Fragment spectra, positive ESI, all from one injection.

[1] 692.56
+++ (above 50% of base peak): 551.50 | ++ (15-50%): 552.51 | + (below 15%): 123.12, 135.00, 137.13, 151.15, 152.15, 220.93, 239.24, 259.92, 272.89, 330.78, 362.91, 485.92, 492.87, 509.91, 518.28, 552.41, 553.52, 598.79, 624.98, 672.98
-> Ion formula probably C38H79NO7P+. This scan alone may not settle the call. Confidence 0.78. RT 502 s.

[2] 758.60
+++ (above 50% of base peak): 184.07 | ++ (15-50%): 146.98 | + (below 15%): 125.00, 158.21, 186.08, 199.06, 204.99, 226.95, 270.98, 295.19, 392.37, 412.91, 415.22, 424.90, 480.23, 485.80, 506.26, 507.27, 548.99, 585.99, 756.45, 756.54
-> Ion formula probably C43H85NO7P+. RT 488 s.

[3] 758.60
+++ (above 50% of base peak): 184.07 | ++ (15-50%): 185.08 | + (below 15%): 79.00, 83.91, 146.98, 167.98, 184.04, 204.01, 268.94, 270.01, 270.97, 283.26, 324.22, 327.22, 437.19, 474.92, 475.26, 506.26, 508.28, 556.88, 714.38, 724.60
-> Ion formula probably C43H85NO7P+. Confidence 0.69. RT 577 s.

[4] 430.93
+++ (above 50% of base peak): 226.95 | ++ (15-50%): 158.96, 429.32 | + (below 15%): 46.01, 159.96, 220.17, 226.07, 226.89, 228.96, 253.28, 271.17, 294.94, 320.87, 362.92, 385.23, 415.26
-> Likely inorganic or metal-containing ion. This scan alone may not settle the call. Confidence 0.77. RT 728 s.

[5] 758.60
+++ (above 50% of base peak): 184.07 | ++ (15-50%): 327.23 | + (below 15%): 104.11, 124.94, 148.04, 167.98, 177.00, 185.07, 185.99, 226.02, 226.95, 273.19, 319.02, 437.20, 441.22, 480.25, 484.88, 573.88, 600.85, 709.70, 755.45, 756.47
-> Ion formula probably C43H85NO7P+. RT 583 s.

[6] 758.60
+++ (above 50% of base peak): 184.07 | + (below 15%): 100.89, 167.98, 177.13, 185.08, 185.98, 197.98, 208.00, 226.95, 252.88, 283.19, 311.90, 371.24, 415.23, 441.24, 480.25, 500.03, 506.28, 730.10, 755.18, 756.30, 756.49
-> Ion formula probably C43H85NO7P+. RT 520 s.

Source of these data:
Source: Pseudomonas
MS platform: maXis
Preparation in this study: Bacterial cultures extracted with ethyl acetate or methanol; LC-MS on a maXis qTOF.
Run details: extract: methanol
Title: Pseudomonas Isolates HumanLung CF
